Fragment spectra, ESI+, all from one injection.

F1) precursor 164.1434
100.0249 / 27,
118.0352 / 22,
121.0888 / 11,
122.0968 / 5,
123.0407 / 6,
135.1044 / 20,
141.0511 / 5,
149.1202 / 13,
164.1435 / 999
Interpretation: Tentative composition C11H18N+. Elutes at 294 s. Energy setting: 35.

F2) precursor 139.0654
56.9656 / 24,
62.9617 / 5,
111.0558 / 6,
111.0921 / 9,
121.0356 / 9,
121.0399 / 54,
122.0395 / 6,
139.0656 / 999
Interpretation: No confident match or formula. The spectrum may be mixed. Elutes at 294 s. Energy setting: 35.

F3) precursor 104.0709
57.0343 / 249 = C3H5O+ loss of CH5NO,
58.0660 / 94 = C3H8N+ loss of CH2O2,
82.9538 / 41,
86.0607 / 896 = C4H8NO+ loss of H2O,
92.8943 / 42,
104.0711 / 999 = C4H10NO2+ precursor
Interpretation: [M+H]+ of C4H9NO2, probably 3-aminoisobutanoic acid, CC(CN)C(=O)O. Elutes at 295 s. Energy setting: 35.
Possible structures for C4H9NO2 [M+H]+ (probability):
  3-aminoisobutanoic acid, CC(CN)C(=O)O (0.80)
  none of these (0.20)

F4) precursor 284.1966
76.0876 / 97,
136.0622 / 187,
148.1125 / 95 = C10H14N+,
193.1339 / 211 = C11H17N2O+ loss of C3H9NO2,
221.1287 / 168 = C12H17N2O2+ loss of C2H9NO,
239.1392 / 999 = C12H19N2O3+ loss of C2H7N,
272.2931 / 125
Interpretation: Tentative composition C14H26N3O3+. Elutes at 296 s. Energy setting: 35.

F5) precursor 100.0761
55.0186 / 14 = C3H3O+ loss of C2H7N,
55.0550 / 21 = C4H7+ loss of CH3NO,
58.0295 / 20 = C2H4NO+ loss of C3H6,
58.0660 / 9 = C3H8N+ loss of C2H2O,
69.0342 / 15 = C4H5O+ loss of CH5N,
72.0451 / 74 = C3H6NO+ loss of C2H4,
72.0815 / 19 = C4H10N+ loss of CO,
82.0657 / 25 = C5H8N+ loss of H2O,
83.0245 / 14,
83.0498 / 19 = C5H7O+ loss of NH3,
83.0862 / 26,
100.0762 / 999 = C5H10NO+ precursor
Interpretation: C5H10NO+; most likely C5H9NO as [M+H]+. No structure assigned. Elutes at 299 s. Energy setting: 35.
Possible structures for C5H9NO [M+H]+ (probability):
  Butyl isocyanate, CCCCN=C=O (0.17)
  4-ethylazetidin-2-one, CCC1CC(=O)N1 (0.07)
  none of these (0.76)

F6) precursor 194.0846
58.0659 / 54 = C3H8N+,
59.0499 / 35 = C3H7O+,
71.0737 / 66,
72.0815 / 718 = C4H10N+,
123.0113 / 218 = C3H7O3S+ loss of C4H9N,
135.0442 / 142,
141.0217 / 34,
147.0806 / 136,
194.0847 / 999 = C7H16NO3S+ precursor
Interpretation: Tentative composition C7H16NO3S+. Elutes at 299 s. Energy setting: 35.

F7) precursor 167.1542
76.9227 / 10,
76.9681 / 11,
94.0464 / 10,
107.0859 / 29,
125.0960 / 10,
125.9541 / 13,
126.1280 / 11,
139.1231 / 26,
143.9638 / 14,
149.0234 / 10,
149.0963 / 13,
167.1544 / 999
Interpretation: Tentative composition C10H19N2+. Elutes at 300 s. Energy setting: 35.

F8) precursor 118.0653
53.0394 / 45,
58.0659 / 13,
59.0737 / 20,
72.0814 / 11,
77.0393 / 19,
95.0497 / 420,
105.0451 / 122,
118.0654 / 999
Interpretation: Tentative composition C8H8N+. Elutes at 304 s. Energy setting: 35.

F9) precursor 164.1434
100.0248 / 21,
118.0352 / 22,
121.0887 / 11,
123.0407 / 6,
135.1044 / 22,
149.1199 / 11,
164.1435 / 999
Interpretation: Tentative composition C11H18N+. Elutes at 305 s. Energy setting: 35.

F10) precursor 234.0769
112.0736 / 141 = C4H11NNaO+,
144.9931 / 763 = C3H6NaO3S+ loss of C4H11NO,
160.0350 / 17,
163.0036 / 31 = C3H8NaO4S+ loss of C4H9N,
178.1227 / 45,
186.0197 / 36,
218.1537 / 18,
219.0772 / 40,
234.0771 / 999 = C7H17NNaO4S+ precursor
Interpretation: [M+Na]+ of C7H17NO4S; best candidate, uncertain: C[N+](C)(CCO)CCCS(=O)(=O)[O-]. Class: Organic sulfonic acids and derivatives. Elutes at 305 s. Energy setting: 35.
Possible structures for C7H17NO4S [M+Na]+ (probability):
  C[N+](C)(CCO)CCCS(=O)(=O)[O-] (0.54)
  none of these (0.46)

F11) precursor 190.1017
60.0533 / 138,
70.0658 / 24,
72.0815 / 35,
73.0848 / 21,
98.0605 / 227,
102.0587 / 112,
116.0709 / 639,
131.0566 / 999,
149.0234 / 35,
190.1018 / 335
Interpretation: Fragments with one fitting formula: 98.0605 C5H8NO+. Elutes at 305 s. Energy setting: 35.

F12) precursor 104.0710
50.9361 / 41,
57.0343 / 295 = C3H5O+ loss of CH5NO,
58.0659 / 99 = C3H8N+ loss of CH2O2,
60.0817 / 38,
65.0150 / 38,
75.0448 / 46 = C3H7O2+ loss of CH3N,
86.0607 / 999 = C4H8NO+ loss of H2O,
104.0711 / 983 = C4H10NO2+ precursor
Interpretation: [M+H]+ of C4H9NO2, probably 3-aminoisobutanoic acid, CC(CN)C(=O)O. Elutes at 306 s. Energy setting: 35.
Possible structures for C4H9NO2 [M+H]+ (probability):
  3-aminoisobutanoic acid, CC(CN)C(=O)O (0.80)
  none of these (0.20)

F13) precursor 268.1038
136.0619 / 999 = C5H6N5+,
268.1040 / 213 = C10H14N5O4+ precursor
Interpretation: Composition C10H14N5O4+; not identified further. This scan alone may not settle the call. Elutes at 307 s. Energy setting: 35.
Possible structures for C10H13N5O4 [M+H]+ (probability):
  2-(hydroxymethyl)-5-(2-imino-1H-purin-9-yl)oxolane-3,4-diol, N=c1nc2c(c[nH]1)ncn2C1OC(CO)C(O)C1O (0.29)
  2-(6-aminopurin-9-yl)-5-methoxyoxolane-3,4-diol, COC1OC(n2cnc3c(N)ncnc32)C(O)C1O (0.09)
  Adenosine, Nc1ncnc2c1ncn2C1OC(CO)C(O)C1O (0.08)
  2-(hydroxymethyl)-5-(6-imino-7H-purin-1-yl)oxolane-3,4-diol, N=c1c2[nH]cnc2ncn1C1OC(CO)C(O)C1O (0.03)
  none of these (0.51)

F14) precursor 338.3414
57.0707 / 212 = C4H9+,
69.0706 / 365 = C5H9+,
71.0863 / 181 = C5H11+,
81.0705 / 178 = C6H9+,
83.0861 / 323 = C6H11+,
95.0860 / 167 = C7H11+,
97.1017 / 300 = C7H13+,
109.1015 / 109 = C8H13+,
111.1172 / 134 = C8H15+,
121.1015 / 121 = C9H13+,
135.1170 / 131 = C10H15+,
303.3047 / 137 = C22H39+ loss of H2O + NH3,
321.3153 / 220 = C22H41O+ loss of NH3,
338.3416 / 999 = C22H44NO+ precursor
Interpretation: C22H44NO+; most likely C22H43NO as [M+H]+. No structure assigned. Class: Fatty Acyls. Elutes at 308 s. Energy setting: 35.

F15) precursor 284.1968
163.1823 / 105,
190.2129 / 87,
193.1333 / 182 = C11H17N2O+ loss of C3H9NO2,
226.8401 / 130,
239.1390 / 999 = C12H19N2O3+ loss of C2H7N,
284.1976 / 161 = C14H26N3O3+ precursor
Interpretation: Tentative composition C14H26N3O3+. Elutes at 308 s. Energy setting: 35.

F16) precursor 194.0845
56.0504 / 13,
58.0658 / 38 = C3H8N+,
59.0499 / 22,
71.0737 / 75,
72.0815 / 660 = C4H10N+,
123.0113 / 208 = C3H7O3S+ loss of C4H9N,
135.0442 / 115,
141.0216 / 51,
147.0805 / 150,
149.0598 / 16,
194.0847 / 999 = C7H16NO3S+ precursor
Interpretation: Tentative composition C7H16NO3S+. Elutes at 311 s. Energy setting: 35.

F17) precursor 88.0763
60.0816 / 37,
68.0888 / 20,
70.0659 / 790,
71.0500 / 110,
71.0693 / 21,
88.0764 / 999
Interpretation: Losses from the precursor: NH3 to 71.0500, H2O to 70.0659. Elutes at 312 s. Energy setting: 35.

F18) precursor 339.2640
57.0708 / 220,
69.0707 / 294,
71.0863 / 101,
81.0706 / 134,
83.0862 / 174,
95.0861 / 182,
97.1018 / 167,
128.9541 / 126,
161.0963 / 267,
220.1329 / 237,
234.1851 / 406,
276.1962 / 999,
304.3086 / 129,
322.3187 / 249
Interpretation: Fragments with one fitting formula: 97.1018 C7H13+, 95.0861 C7H11+, 83.0862 C6H11+, 81.0706 C6H9+, 71.0863 C5H11+. Elutes at 313 s. Energy setting: 35.

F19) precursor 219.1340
55.0550 / 34,
60.0452 / 431 = C2H6NO+,
69.0707 / 26,
72.0815 / 608 = C4H10N+,
74.0607 / 58 = C3H8NO+,
86.0970 / 999 = C5H12N+,
95.0496 / 50 = C6H7O+,
120.0659 / 52 = C4H10NO3+ loss of C5H9NO,
128.1073 / 24,
132.1021 / 382 = C6H14NO2+ loss of C3H5NO2,
141.0005 / 53,
173.1285 / 226 = C8H17N2O2+ loss of CH2O2,
201.1236 / 94 = C9H17N2O3+ loss of H2O,
219.1339 / 242 = C9H19N2O4+ precursor
Interpretation: C9H19N2O4+; most likely C9H18N2O4 as [M+H]+. No structure assigned. Class: Carboxylic acids and derivatives. Elutes at 315 s. Energy setting: 35.
Possible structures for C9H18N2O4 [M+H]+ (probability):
  Serylleucine, CC(C)CC(NC(=O)C(N)CO)C(=O)O (0.30)
  Ser-Ile, CCC(C)C(NC(=O)C(N)CO)C(=O)O (0.13)
  none of these (0.57)

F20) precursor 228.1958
55.0550 / 149 = C4H7+,
67.0550 / 309 = C5H7+,
81.0706 / 401 = C6H9+,
83.0862 / 392 = C6H11+,
95.0861 / 999 = C7H11+,
97.1016 / 187 = C7H13+,
109.1016 / 477 = C8H13+,
133.1011 / 176 = C10H13+ loss of C3H13NO2,
141.0005 / 611,
170.0272 / 344,
175.1483 / 551 = C13H19+ loss of 2 H2O + NH3,
193.1589 / 283 = C13H21O+ loss of H2O + NH3,
212.1645 / 232 = C12H22NO2+ loss of CH4,
228.1958 / 196 = C13H26NO2+ precursor
Interpretation: C13H26NO2+; most likely C13H25NO2 as [M+H]+. No structure assigned. Elutes at 315 s. Energy setting: 35.
Possible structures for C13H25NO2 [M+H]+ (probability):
  13-aminotridec-8-enoic acid, NCCCCC=CCCCCCCC(=O)O (0.33)
  none of these (0.67)

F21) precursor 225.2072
62.9824 / 64,
70.0659 / 162 = C4H8N+,
96.0813 / 999 = C6H10N+,
113.1075 / 96 = C6H13N2+,
119.9608 / 49,
139.1230 / 180 = C8H15N2+ loss of C4H10N2,
160.9871 / 40,
165.1388 / 75 = C10H17N2+ loss of C2H8N2,
180.1750 / 53,
184.8891 / 142,
193.0912 / 42,
208.1807 / 608 = C12H22N3+ loss of NH3,
220.8216 / 111,
225.2072 / 566 = C12H25N4+ precursor
Interpretation: C12H25N4+; most likely C12H24N4 as [M+H]+. No structure assigned. Elutes at 318 s. Energy setting: 35.
Possible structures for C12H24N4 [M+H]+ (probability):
  CC1CC2NC(C)NC3NC(C)CC(N1)C23 (0.14)
  5,12-dimethyl-1,4,8,11-tetrazacyclotetradeca-4,11-diene, CC1=NCCNCCC(C)=NCCNCC1 (0.10)
  CC1CC2NC(C)CC3NC(C)CC(N1)N32 (0.04)
  none of these (0.72)

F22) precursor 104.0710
57.0343 / 280 = C3H5O+ loss of CH5NO,
58.0659 / 173 = C3H8N+ loss of CH2O2,
76.8806 / 49,
83.9735 / 41,
86.0607 / 977 = C4H8NO+ loss of H2O,
87.9220 / 40,
104.0711 / 999 = C4H10NO2+ precursor
Interpretation: [M+H]+ of C4H9NO2, probably 3-aminoisobutanoic acid, CC(CN)C(=O)O. Elutes at 318 s. Energy setting: 35.
Possible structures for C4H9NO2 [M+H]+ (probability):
  3-aminoisobutanoic acid, CC(CN)C(=O)O (0.80)
  none of these (0.20)

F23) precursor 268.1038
136.0618 / 999 = C5H6N5+,
268.1039 / 214 = C10H14N5O4+ precursor
Interpretation: Composition C10H14N5O4+; not identified further. This scan alone may not settle the call. Elutes at 319 s. Energy setting: 35.
Possible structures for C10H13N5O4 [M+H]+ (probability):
  2-(hydroxymethyl)-5-(2-imino-1H-purin-9-yl)oxolane-3,4-diol, N=c1nc2c(c[nH]1)ncn2C1OC(CO)C(O)C1O (0.11)
  Adenosine, Nc1ncnc2c1ncn2C1OC(CO)C(O)C1O (0.06)
  2-(6-aminopurin-9-yl)-5-methoxyoxolane-3,4-diol, COC1OC(n2cnc3c(N)ncnc32)C(O)C1O (0.06)
  none of these (0.77)

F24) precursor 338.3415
57.0707 / 229 = C4H9+,
69.0706 / 366 = C5H9+,
71.0863 / 171 = C5H11+,
81.0705 / 180 = C6H9+,
83.0862 / 310 = C6H11+,
95.0861 / 183 = C7H11+,
97.1017 / 263 = C7H13+,
109.1016 / 113 = C8H13+,
121.1015 / 122 = C9H13+,
135.1169 / 135 = C10H15+,
215.1599 / 121,
303.3048 / 141 = C22H39+ loss of H2O + NH3,
321.3154 / 253 = C22H41O+ loss of NH3,
338.3417 / 999 = C22H44NO+ precursor
Interpretation: Likely the lipid FA 22:1 amide (C22H43NO, [M+H]+). Elutes at 321 s. Energy setting: 35.

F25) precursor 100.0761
53.0013 / 7,
55.0551 / 26 = C4H7+ loss of CH3NO,
58.0295 / 12 = C2H4NO+ loss of C3H6,
58.0659 / 10 = C3H8N+ loss of C2H2O,
69.0342 / 17 = C4H5O+ loss of CH5N,
72.0451 / 105 = C3H6NO+ loss of C2H4,
72.0815 / 15 = C4H10N+ loss of CO,
82.0657 / 25 = C5H8N+ loss of H2O,
83.0247 / 10,
83.0498 / 16 = C5H7O+ loss of NH3,
83.0862 / 38,
100.0762 / 999 = C5H10NO+ precursor
Interpretation: C5H10NO+; most likely C5H9NO as [M+H]+. No structure assigned. Elutes at 322 s. Energy setting: 35.
Possible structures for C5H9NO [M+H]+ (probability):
  Butyl isocyanate, CCCCN=C=O (0.17)
  4-ethylazetidin-2-one, CCC1CC(=O)N1 (0.07)
  none of these (0.76)

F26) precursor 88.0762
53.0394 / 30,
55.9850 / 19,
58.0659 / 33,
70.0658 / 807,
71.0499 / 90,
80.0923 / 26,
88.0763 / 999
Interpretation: Losses from the precursor: NH3 to 71.0499, H2O to 70.0658. Fragments with one fitting formula: 71.0499 C4H7O+, 70.0658 C4H8N+. Possible markers: 70.0658 (proline immonium). Elutes at 323 s. Energy setting: 35.

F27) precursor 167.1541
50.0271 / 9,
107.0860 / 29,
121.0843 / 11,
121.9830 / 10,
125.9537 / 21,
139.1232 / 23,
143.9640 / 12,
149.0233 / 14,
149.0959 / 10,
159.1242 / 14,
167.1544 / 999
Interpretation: Tentative composition C10H19N2+. Elutes at 324 s. Energy setting: 35.

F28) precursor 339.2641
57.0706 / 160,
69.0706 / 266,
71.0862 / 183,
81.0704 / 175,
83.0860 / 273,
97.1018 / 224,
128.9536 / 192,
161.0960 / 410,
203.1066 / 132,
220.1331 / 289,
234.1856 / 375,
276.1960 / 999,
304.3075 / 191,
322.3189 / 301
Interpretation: Fragments with one fitting formula: 97.1018 C7H13+, 83.0860 C6H11+, 81.0704 C6H9+, 71.0862 C5H11+, 69.0706 C5H9+, 57.0706 C4H9+. Elutes at 325 s. Energy setting: 35.

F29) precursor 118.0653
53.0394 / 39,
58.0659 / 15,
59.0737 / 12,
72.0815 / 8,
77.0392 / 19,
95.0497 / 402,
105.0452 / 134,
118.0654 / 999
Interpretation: Tentative composition C8H8N+. Elutes at 328 s. Energy setting: 35.

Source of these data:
Mass spectrometer: Q Exactive
This injection: setting: Puget Sound seawater, 8 m depth, summer; treatment: 13C7,15N-labelled homarine; time: 24 hours; material: marine particulate matter on filter; method: HILIC positive mode DDA; latitude and longitude as deposited: 48.15 N, 123.01 W; dose: 90 nM
Project: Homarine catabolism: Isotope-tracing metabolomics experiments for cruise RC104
